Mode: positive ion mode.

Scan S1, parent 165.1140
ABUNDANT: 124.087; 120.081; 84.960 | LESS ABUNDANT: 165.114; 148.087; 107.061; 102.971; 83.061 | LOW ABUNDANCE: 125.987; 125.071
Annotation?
Ion formula probably C8H13N4+. The call may need more than this one scan. Eluted at 5.3 min.

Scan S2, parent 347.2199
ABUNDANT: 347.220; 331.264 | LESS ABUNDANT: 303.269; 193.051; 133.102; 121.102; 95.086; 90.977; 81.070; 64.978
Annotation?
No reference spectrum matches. No formula scored well. Low-mass fragments fit 133.102 C10H13+, 121.102 C9H13+, 95.086 C7H11+, 81.070 C6H9+. Eluted at 5.1 min.

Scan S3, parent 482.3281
ABUNDANT: 355.264 [C24H35O2+]; 310.262; 309.258 [C23H33+]; 145.102 [C11H13+]; 110.060 [C6H8NO+] | LESS ABUNDANT: 373.275 [C24H37O3+]; 337.254 [C24H33O+]; 149.133 [C11H17+]; 135.118 [C10H15+]; 64.978
What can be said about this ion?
Likely formula C30H43NO4 ([M+H]+, ion C30H44NO4+). Likely class: Steroids and steroid derivatives. Eluted at 5.2 min.
Candidates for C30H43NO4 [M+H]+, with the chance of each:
CC(CCC(=O)Nc1ccccc1O)C1CCC2C3CCC4CC(O)CCC4(C)C3CC(=O)C12C (in silico), p=0.07
CC(CCC(=O)Nc1ccc(O)cc1)C1CCC2C3CCC4CC(O)CCC4(C)C3CC(=O)C12C (in silico), p=0.06
not listed, p=0.87

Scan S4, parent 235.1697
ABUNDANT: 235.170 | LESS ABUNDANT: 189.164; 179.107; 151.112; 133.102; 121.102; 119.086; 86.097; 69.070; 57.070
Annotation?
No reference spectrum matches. No formula scored well. Precursor loses CH2O2 to 189.164, C4H8 to 179.107. Low-mass fragments fit 151.112 C10H15O+, 133.102 C10H13+, 121.102 C9H13+, 119.086 C9H11+, 86.097 C5H12N+, 69.070 C5H9+, 57.070 C4H9+. Possible markers: 86.097 (leucine or isoleucine immonium). Eluted at 5.4 min.

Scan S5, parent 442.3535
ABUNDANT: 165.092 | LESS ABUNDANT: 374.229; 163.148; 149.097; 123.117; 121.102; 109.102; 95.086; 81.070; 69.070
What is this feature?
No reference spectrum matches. Ranked ion formulas (unconfirmed): C25H48NO5+ 0.79. Under C25H48NO5+: main product ions: 165.092 C10H13O2+, 163.148 C12H19+, 149.097 C10H13O+, 123.117 C9H15+, 121.102 C9H13+, 109.102 C8H13+, 95.086 C7H11+, 81.070 C6H9+, 69.070 C5H9+. Eluted at 5.5 min.

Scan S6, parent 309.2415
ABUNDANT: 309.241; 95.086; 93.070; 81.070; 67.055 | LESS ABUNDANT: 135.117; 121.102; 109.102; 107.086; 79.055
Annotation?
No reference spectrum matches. No formula scored well. Low-mass fragments fit 135.117 C10H15+, 121.102 C9H13+, 109.102 C8H13+, 107.086 C8H11+, 95.086 C7H11+, 93.070 C7H9+, 81.070 C6H9+, 79.055 C6H7+, 67.055 C5H7+. Eluted at 5.3 min.

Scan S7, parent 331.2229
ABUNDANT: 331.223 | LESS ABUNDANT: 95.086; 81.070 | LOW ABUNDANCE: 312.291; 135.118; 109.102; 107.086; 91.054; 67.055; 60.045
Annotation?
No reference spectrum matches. Ranked ion formulas (unconfirmed): C16H31N2O5+ 0.22. Low-mass fragments fit 135.118 C10H15+, 109.102 C8H13+, 107.086 C8H11+, 95.086 C7H11+, 91.054 C7H7+, 81.070 C6H9+, 67.055 C5H7+, 60.045 C2H6NO+. Possible markers: 91.054 (benzyl or tropylium). Eluted at 5.6 min.

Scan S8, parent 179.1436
ABUNDANT: 179.144 [precursor]; 111.969 | LESS ABUNDANT: 140.069; 139.964; 133.102 [C10H13+ loss of C2H6O]; 113.964; 95.086 [C7H11+ loss of C5H8O]; 81.070 [C6H9+ loss of C6H10O]; 79.055 [C6H7+]; 67.055 [C5H7+]
Identity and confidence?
Composition C12H19O+; not identified further. Eluted at 5.5 min.

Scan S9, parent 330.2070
ABUNDANT: 330.207 [precursor]; 135.045 [C8H7O2+]; 72.081 [C4H10N+] | LESS ABUNDANT: 229.123 [C15H17O2+]; 208.170 [C13H22NO+]; 136.048; 98.060 [C5H8NO+]; 70.066 [C4H8N+] | LOW ABUNDANCE: 95.086 [C7H11+]; 84.081 [C5H10N+]
What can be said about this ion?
Tentatively Piperamide-C9:1, O=C(CCCCCCC=Cc1ccc2c(c1)OCO2)N1CCCC1 (C20H27NO3, [M+H]+). Eluted at 5.3 min.
Candidates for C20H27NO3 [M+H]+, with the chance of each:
Piperamide-C9:1, O=C(CCCCCCC=Cc1ccc2c(c1)OCO2)N1CCCC1, p=0.65
not listed, p=0.35

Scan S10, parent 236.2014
ABUNDANT: 236.201 [precursor] | LESS ABUNDANT: 151.112 [C10H15O+ loss of C5H11N]; 90.977; 86.097 [C5H12N+] | LOW ABUNDANCE: 133.102 [C10H13+]; 112.076 [C6H10NO+]; 95.049 [C6H7O+]; 81.070 [C6H9+]; 81.034 [C5H5O+]; 69.070 [C5H9+]
Annotation?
Likely the lipid FA 10:2 amide of piperidine (C15H25NO, [M+H]+). Eluted at 5.4 min.

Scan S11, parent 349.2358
ABUNDANT: 349.236 [precursor] | LESS ABUNDANT: 332.296 | LOW ABUNDANCE: 135.118 [C10H15+]; 121.102 [C9H13+]; 109.102 [C8H13+]; 95.086 [C7H11+]; 81.070 [C6H9+]; 69.070 [C5H9+]; 67.055 [C5H7+]; 57.070 [C4H9+]
Best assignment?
Ion formula probably C19H34NaO4+. May be an in-source fragment. Eluted at 5.6 min.

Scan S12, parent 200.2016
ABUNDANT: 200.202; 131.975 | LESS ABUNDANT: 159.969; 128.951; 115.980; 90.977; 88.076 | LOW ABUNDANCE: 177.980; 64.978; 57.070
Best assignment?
Likely inorganic or metal-containing ion. Eluted at 5.1 min.

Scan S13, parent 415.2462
ABUNDANT: 415.246 [precursor]; 313.215 [C19H30NaO2+] | LESS ABUNDANT: 355.226 [C21H32NaO3+ loss of C2H4O2]; 314.218; 109.101 [C8H13+]; 95.086 [C7H11+]; 81.070 [C6H9+] | LOW ABUNDANCE: 337.215 [C21H30NaO2+ loss of C2H6O3]; 301.253 [C21H33O+]; 121.102 [C9H13+]
Identity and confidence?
Likely formula C23H36O5 ([M+Na]+, ion C23H36NaO5+). Eluted at 5.4 min.

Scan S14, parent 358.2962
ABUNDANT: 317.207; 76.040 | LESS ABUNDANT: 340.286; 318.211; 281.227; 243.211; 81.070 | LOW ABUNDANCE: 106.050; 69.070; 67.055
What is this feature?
Composition C20H40NO4+; not identified further. Some main peaks are unassigned, so the spectrum may be mixed. Eluted at 5.3 min.

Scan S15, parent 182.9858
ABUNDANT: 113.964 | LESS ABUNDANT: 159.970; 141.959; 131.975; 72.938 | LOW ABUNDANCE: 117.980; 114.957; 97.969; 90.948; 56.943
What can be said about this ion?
Likely inorganic or metal-containing ion. Eluted at 5.5 min.

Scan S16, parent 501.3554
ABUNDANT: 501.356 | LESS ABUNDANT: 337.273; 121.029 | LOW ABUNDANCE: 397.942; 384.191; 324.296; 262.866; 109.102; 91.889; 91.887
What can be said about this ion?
Ion formula probably C29H50NaO5+. Another ion of the same compound would help confirm this. Eluted at 5.3 min.

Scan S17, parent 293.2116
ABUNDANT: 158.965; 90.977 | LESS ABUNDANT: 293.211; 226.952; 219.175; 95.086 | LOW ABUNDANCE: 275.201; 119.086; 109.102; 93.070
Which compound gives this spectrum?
Composition C18H29O3+; not identified further. Some main peaks are unassigned, so the spectrum may be mixed. Eluted at 5.3 min.

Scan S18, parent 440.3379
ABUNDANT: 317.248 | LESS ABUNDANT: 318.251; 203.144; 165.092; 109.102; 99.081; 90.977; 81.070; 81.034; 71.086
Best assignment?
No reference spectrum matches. Ranked ion formulas (unconfirmed): C25H46NO5+ 0.44. Low-mass fragments fit 165.092 C10H13O2+, 109.102 C8H13+, 99.081 C6H11O+, 81.070 C6H9+, 81.034 C5H5O+, 71.086 C5H11+. Eluted at 5.6 min.

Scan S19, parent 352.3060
ABUNDANT: 133.087; 89.060; 74.060 | LESS ABUNDANT: 335.280 [C18H39O5+ loss of NH3]; 195.123 [C8H19O5+]; 189.164 [C14H21+]; 121.102 [C9H13+]; 119.086 [C9H11+]; 85.102 [C6H13+]; 71.086 [C5H11+]
What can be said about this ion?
Ion formula probably C18H42NO5+. This scan alone may not settle the call. Eluted at 5.4 min.

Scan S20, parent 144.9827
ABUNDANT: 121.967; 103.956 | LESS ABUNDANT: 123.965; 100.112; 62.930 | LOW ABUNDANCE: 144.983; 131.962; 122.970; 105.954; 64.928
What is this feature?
Likely inorganic or metal-containing ion. Eluted at 5.4 min.

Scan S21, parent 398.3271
ABUNDANT: 317.248 [C21H33O2+ loss of C2H11NO2]; 145.061 | LESS ABUNDANT: 318.252; 193.123 [C12H17O2+]; 95.049 [C6H7O+]; 83.086 [C6H11+]; 81.070 [C6H9+]; 81.034 [C5H5O+]; 71.086 [C5H11+]; 67.055 [C5H7+]
Identity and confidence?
Ion formula probably C23H44NO4+. Eluted at 5.2 min.

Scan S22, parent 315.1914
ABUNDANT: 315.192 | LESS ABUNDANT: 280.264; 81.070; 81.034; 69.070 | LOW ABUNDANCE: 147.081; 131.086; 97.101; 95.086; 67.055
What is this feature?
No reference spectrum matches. No formula scored well. Low-mass fragments fit 131.086 C10H11+, 97.101 C7H13+, 95.086 C7H11+, 81.070 C6H9+, 81.034 C5H5O+, 69.070 C5H9+, 67.055 C5H7+. Eluted at 5.5 min.

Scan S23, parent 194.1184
ABUNDANT: 194.118 [precursor]; 135.045 [C8H7O2+ loss of C3H9N] | LESS ABUNDANT: 172.978; 149.060 [C9H9O2+ loss of C2H7N]; 131.951; 125.965; 113.964; 95.049 [C6H7O+ loss of C5H9NO]; 89.060; 58.066 [C3H8N+]
What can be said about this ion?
Ion formula probably C11H16NO2+. Eluted at 5.2 min.

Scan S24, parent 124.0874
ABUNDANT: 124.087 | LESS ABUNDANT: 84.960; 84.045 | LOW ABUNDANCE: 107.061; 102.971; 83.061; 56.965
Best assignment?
Ion formula probably C6H10N3+. Eluted at 5.3 min.

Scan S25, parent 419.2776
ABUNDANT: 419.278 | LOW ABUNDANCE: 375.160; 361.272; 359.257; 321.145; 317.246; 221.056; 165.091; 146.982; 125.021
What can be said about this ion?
Ion formula probably C23H40NaO5+. This scan alone may not settle the call. Eluted at 5.6 min.

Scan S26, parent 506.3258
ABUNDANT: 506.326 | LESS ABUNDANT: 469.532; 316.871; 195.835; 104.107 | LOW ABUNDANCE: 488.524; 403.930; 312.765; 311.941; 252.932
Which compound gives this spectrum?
Composition C30H45NNaO4+; not identified further. Another ion of the same compound would help confirm this. Eluted at 5.5 min.

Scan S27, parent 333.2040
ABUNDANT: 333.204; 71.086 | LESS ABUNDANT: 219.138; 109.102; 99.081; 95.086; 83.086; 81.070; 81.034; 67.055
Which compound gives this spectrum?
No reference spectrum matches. Ranked ion formulas (unconfirmed): C18H30NaO4+ 0.22. Low-mass fragments fit 109.102 C8H13+, 99.081 C6H11O+, 95.086 C7H11+, 83.086 C6H11+, 81.070 C6H9+, 81.034 C5H5O+, 71.086 C5H11+, 67.055 C5H7+. Eluted at 5.3 min.

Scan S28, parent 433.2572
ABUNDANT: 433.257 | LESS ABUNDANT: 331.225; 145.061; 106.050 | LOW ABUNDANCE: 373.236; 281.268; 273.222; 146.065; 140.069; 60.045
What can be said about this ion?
Ion formula probably C23H38NaO6+. This scan alone may not settle the call. Eluted at 5.3 min.

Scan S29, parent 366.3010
ABUNDANT: 309.152; 121.102 [C9H13+] | LESS ABUNDANT: 327.162; 307.136; 303.233 [C20H31O2+ loss of C2H9NO]; 189.165 [C14H21+]; 135.117 [C10H15+]; 107.086 [C8H11+]; 95.086 [C7H11+]; 81.070 [C6H9+]
Annotation?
Likely formula C22H36O3 ([M+NH4]+, ion C22H40NO3+). Eluted at 5.3 min.

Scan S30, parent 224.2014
ABUNDANT: 224.202 [precursor] | LESS ABUNDANT: 141.959; 113.964; 69.070 [C5H9+]; 57.071 [C4H9+] | LOW ABUNDANCE: 168.139 [C10H18NO+ loss of C4H8]; 159.970; 151.112 [C10H15O+ loss of C4H11N]; 125.071; 95.049 [C6H7O+]
Which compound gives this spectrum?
Composition C14H26NO+; not identified further. Eluted at 5.2 min.

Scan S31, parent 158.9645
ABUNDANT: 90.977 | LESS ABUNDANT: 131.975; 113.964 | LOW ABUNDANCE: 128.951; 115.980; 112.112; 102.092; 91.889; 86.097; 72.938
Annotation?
Likely inorganic or metal-containing ion. Eluted at 5.2 min.

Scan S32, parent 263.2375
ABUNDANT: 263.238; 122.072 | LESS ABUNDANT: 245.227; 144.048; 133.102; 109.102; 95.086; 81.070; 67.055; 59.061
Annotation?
Composition C18H31O+; not identified further. Eluted at 5.6 min.

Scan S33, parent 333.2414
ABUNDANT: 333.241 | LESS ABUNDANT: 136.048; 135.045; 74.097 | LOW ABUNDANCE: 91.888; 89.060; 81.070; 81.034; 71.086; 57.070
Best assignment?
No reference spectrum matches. No formula scored well. Low-mass fragments fit 89.060 C4H9O2+, 81.070 C6H9+, 81.034 C5H5O+, 74.097 C4H12N+, 71.086 C5H11+, 57.070 C4H9+. Possible markers: 89.060 (polyethylene glycol unit). Eluted at 5.4 min.

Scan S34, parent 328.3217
ABUNDANT: 328.322 [precursor] | LESS ABUNDANT: 104.071 [C4H10NO2+]; 58.066 [C3H8N+] | LOW ABUNDANCE: 312.290 [C19H38NO2+ loss of CH4]; 121.101 [C9H13+]; 95.086 [C7H11+]; 81.070 [C6H9+]; 76.040 [C2H6NO2+]; 71.086 [C5H11+]; 57.071 [C4H9+]
Identity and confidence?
[M+H]+ of C20H41NO2; a weak lead is carboxymethyl-hexadecyl-dimethylazanium, CCCCCCCCCCCCCCCC[N+](C)(C)CC(=O)[O-] or something close to it. Eluted at 5.6 min.
Candidates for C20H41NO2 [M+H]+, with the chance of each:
carboxymethyl-hexadecyl-dimethylazanium, CCCCCCCCCCCCCCCC[N+](C)(C)CC(=O)[O-], p=0.67
not listed, p=0.33

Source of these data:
Source: Homo sapiens
MS platform: Q Exactive
Extract: methanol-water (1:1)
Method: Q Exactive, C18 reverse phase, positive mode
Material form: aqueous
Treatment: omnivore diet
Material: feces
Study: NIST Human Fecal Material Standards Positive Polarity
